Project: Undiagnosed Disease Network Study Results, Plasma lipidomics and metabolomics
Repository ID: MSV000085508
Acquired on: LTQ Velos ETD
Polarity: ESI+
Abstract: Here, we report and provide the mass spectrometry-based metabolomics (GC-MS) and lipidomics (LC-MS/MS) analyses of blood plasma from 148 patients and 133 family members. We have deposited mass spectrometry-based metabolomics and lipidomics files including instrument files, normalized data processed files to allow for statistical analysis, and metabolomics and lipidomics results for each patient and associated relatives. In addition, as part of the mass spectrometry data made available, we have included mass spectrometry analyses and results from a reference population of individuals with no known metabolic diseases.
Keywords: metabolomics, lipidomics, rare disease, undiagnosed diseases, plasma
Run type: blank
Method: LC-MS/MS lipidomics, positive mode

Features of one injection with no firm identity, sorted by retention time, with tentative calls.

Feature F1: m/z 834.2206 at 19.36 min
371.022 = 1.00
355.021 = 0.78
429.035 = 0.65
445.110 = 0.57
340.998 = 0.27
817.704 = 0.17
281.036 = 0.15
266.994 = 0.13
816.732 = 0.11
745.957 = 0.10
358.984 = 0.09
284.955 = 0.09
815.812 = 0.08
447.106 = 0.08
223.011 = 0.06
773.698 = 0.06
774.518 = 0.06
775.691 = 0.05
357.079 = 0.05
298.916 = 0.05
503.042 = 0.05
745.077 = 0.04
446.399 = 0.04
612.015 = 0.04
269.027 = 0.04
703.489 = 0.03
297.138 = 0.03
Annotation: Likely siloxane background ion. This scan alone may not settle the call.

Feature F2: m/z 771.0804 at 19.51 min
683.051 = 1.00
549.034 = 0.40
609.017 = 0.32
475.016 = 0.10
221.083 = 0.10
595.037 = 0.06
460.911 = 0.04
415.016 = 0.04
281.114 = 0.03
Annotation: Likely siloxane background ion. This scan alone may not settle the call.

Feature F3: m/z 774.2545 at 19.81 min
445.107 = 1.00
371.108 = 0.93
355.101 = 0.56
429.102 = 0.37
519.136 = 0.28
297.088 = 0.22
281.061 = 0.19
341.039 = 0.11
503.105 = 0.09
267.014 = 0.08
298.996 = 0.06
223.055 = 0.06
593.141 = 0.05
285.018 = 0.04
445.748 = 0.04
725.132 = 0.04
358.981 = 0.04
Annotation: Likely siloxane background ion. This scan alone may not settle the call.

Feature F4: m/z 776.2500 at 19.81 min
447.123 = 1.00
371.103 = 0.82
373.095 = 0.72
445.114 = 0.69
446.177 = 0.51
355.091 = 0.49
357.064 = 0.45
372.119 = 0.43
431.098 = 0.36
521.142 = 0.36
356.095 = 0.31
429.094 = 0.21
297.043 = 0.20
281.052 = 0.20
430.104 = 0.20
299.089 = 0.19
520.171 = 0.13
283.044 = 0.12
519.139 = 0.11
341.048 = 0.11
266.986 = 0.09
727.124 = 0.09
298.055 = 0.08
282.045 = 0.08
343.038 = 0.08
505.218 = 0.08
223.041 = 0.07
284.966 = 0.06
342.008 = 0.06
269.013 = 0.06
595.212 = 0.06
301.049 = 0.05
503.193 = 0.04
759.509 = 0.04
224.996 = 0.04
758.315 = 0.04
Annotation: Likely siloxane background ion. This scan alone may not settle the call.

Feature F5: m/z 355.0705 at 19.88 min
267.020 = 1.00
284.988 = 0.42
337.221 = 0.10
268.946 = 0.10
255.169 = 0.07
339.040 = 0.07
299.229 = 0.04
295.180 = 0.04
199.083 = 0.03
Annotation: Likely siloxane background ion. This scan alone may not settle the call.

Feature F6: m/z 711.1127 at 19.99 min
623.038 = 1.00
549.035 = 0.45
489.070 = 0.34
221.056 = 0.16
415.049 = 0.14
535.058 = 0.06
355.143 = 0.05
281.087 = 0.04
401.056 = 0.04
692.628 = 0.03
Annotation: Likely siloxane background ion. This scan alone may not settle the call.

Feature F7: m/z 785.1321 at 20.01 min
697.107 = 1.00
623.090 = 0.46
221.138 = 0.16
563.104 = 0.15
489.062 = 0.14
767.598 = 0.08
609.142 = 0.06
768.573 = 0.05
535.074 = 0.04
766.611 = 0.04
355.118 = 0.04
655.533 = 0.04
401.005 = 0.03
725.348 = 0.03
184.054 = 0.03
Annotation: Likely siloxane background ion. This scan alone may not settle the call.

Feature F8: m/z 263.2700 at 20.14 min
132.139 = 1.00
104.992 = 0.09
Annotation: Ion formula probably C14H35N2O2+.
Fragment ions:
m/z 132.139 C7H18NO+ (C7H17NO lost)
